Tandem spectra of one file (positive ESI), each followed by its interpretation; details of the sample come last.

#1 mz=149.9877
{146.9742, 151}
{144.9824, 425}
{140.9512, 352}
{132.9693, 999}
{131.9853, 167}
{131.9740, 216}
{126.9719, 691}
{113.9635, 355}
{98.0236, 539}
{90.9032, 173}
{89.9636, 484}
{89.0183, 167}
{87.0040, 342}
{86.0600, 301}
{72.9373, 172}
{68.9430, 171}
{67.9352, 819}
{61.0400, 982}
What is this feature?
Reads as inorganic or metal-containing ion. Confidence 0.80. RT 6.5 min.

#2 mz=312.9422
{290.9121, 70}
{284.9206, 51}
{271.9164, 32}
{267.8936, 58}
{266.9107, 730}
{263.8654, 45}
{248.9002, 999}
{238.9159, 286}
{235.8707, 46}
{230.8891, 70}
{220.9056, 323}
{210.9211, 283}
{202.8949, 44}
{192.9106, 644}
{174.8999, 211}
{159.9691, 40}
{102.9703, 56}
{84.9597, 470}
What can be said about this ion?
Reads as inorganic or metal-containing ion. Confidence 0.80. RT 6.4 min.

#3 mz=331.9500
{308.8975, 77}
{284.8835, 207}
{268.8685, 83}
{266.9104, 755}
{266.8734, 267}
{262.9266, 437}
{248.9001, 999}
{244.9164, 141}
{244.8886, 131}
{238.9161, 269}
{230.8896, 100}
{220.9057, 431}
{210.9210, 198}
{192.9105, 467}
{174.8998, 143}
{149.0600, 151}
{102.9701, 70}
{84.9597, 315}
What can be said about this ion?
Reads as inorganic or metal-containing ion. Confidence 0.80. RT 6.5 min.

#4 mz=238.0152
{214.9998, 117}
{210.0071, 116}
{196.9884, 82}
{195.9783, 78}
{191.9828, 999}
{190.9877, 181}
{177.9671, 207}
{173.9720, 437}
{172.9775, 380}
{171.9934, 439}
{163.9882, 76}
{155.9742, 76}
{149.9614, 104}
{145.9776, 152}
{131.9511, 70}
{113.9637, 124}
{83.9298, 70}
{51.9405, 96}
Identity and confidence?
Reads as inorganic or metal-containing ion. Confidence 0.80. RT 6.4 min.

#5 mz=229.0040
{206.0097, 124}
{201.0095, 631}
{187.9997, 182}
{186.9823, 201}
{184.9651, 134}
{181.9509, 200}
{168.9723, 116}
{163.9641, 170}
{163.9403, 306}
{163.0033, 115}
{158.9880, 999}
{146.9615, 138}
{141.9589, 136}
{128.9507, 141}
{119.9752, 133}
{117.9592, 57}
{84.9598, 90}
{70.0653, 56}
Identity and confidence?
Losses from the precursor: CO to 201.0095. No confident formula. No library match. RT 6.6 min.

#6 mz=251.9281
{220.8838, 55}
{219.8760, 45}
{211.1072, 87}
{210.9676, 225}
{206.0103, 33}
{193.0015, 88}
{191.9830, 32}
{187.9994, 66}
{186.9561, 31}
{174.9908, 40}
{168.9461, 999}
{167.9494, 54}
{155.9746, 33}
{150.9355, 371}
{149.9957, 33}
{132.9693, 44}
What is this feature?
Reads as inorganic or metal-containing ion. Confidence 0.80. RT 6.6 min.

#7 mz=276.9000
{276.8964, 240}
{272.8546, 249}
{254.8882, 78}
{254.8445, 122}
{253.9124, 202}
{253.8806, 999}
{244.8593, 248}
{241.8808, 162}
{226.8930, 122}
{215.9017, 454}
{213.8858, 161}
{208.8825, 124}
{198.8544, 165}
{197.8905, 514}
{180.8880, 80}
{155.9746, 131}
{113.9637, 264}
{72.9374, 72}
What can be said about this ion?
Reads as inorganic or metal-containing ion. Confidence 0.80. RT 6.4 min.

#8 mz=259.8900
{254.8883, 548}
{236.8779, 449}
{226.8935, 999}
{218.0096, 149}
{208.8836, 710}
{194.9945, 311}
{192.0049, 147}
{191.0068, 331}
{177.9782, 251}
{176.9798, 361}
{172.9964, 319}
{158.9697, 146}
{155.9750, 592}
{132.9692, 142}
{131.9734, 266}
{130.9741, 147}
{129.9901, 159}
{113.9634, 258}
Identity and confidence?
Reads as inorganic or metal-containing ion. Confidence 0.80. RT 6.4 min.

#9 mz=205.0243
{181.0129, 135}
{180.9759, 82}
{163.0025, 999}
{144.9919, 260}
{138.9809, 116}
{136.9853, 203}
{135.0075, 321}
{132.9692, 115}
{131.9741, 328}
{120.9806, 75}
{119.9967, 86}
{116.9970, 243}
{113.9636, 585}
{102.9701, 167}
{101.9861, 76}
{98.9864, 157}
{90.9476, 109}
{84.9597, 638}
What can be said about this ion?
Reads as inorganic or metal-containing ion. Confidence 0.80. RT 6.4 min.

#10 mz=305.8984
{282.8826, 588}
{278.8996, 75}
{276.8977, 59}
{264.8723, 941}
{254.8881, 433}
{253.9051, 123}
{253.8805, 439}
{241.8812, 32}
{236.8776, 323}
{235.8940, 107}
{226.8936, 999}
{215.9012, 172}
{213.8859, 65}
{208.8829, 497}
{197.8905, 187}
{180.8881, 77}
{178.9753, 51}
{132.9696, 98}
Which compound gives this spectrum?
Reads as inorganic or metal-containing ion. Confidence 0.80. RT 6.6 min.

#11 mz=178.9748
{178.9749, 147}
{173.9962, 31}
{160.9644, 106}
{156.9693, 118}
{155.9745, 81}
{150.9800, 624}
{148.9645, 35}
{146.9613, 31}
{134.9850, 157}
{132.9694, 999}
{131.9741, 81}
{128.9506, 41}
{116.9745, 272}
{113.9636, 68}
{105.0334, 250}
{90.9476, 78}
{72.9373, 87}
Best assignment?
Reads as inorganic or metal-containing ion. Confidence 0.80. RT 6.4 min.

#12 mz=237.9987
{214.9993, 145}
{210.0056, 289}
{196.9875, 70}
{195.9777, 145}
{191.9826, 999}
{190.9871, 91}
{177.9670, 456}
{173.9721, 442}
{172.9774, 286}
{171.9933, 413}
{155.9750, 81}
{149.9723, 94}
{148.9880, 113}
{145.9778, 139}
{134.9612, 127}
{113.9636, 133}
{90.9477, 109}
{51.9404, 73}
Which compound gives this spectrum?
Reads as inorganic or metal-containing ion. Confidence 0.80. RT 6.5 min.

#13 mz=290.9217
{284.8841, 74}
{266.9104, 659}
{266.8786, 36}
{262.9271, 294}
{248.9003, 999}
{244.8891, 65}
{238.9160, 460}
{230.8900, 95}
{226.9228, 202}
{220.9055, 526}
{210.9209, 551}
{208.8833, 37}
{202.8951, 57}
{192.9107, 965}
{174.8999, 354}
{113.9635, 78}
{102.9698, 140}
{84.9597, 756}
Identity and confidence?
Reads as inorganic or metal-containing ion. Confidence 0.80. RT 6.5 min.

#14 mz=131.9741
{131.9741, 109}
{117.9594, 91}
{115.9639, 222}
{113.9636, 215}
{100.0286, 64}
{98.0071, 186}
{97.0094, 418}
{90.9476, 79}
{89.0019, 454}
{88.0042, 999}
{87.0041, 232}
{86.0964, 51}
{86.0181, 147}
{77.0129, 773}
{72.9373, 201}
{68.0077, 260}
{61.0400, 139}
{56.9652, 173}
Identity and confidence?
Losses from the precursor: H2O to 113.9636. No confident formula. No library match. RT 6.4 min.

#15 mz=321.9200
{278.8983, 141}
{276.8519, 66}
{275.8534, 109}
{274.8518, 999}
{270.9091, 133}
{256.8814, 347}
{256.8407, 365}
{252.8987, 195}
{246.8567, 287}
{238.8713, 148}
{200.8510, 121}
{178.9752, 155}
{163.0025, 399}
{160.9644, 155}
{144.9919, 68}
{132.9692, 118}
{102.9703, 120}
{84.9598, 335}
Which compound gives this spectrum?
Reads as inorganic or metal-containing ion. Confidence 0.80. RT 6.5 min.

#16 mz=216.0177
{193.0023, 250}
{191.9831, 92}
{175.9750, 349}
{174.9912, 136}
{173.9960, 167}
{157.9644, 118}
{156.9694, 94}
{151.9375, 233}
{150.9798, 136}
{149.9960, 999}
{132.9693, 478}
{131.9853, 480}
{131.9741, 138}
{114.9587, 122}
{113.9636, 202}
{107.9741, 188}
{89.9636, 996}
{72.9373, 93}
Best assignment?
Reads as inorganic or metal-containing ion. Confidence 0.80. RT 6.6 min.

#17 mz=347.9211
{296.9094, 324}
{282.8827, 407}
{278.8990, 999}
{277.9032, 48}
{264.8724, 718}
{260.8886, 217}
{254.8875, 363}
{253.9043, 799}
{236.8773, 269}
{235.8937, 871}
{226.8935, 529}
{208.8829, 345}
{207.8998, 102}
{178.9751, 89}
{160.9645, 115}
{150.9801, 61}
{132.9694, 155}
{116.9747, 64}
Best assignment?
Reads as inorganic or metal-containing ion. Confidence 0.80. RT 6.5 min.

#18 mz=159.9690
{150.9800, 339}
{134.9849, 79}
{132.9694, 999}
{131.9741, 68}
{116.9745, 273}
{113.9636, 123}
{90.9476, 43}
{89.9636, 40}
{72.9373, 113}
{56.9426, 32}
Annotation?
Reads as inorganic or metal-containing ion. Confidence 0.80. RT 6.5 min.

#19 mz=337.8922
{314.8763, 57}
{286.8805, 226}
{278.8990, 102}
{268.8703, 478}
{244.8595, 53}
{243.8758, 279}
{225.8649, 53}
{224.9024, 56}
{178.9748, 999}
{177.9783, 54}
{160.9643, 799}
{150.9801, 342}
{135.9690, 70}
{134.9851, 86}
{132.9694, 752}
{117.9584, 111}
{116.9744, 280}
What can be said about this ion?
Reads as inorganic or metal-containing ion. Confidence 0.80. RT 6.5 min.

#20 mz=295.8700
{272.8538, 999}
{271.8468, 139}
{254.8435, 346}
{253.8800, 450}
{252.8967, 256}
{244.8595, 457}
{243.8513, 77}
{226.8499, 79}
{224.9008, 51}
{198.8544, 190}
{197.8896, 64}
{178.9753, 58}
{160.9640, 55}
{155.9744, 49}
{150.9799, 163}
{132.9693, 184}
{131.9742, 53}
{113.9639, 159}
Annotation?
Reads as inorganic or metal-containing ion. Confidence 0.80. RT 6.4 min.

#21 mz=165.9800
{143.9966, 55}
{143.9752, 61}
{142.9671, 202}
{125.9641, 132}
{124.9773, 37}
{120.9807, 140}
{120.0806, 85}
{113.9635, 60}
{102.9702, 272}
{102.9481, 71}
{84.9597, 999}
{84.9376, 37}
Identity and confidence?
Reads as inorganic or metal-containing ion. Confidence 0.80. RT 6.5 min.

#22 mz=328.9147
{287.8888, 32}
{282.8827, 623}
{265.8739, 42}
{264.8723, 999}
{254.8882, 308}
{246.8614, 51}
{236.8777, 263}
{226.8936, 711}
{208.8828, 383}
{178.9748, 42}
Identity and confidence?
Reads as inorganic or metal-containing ion. Confidence 0.80. RT 6.6 min.

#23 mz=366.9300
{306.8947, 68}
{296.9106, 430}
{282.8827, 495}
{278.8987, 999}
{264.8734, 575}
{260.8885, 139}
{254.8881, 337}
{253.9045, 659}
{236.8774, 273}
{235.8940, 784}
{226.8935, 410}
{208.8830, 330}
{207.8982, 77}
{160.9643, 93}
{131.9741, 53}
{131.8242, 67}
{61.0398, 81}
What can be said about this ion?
Reads as inorganic or metal-containing ion. Confidence 0.80. RT 6.5 min.

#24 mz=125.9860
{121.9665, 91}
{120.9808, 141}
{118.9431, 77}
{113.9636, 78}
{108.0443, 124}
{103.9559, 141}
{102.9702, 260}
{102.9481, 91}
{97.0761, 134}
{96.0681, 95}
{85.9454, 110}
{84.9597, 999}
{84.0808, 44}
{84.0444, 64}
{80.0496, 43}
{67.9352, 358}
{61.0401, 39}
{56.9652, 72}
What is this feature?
Reads as inorganic or metal-containing ion. Confidence 0.80. RT 6.4 min.

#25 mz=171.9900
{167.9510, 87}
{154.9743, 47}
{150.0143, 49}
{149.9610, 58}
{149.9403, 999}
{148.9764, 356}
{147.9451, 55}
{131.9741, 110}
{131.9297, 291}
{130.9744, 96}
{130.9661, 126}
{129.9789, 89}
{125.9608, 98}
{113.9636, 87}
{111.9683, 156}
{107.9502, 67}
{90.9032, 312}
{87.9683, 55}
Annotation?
Reads as inorganic or metal-containing ion. Confidence 0.80. RT 6.5 min.

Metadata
Acquired on: Q Exactive
Run type: blank
Method: C18 RP-UHPLC positive mode, Q Exactive
Data set: SEED Grants - - Urine
Accession: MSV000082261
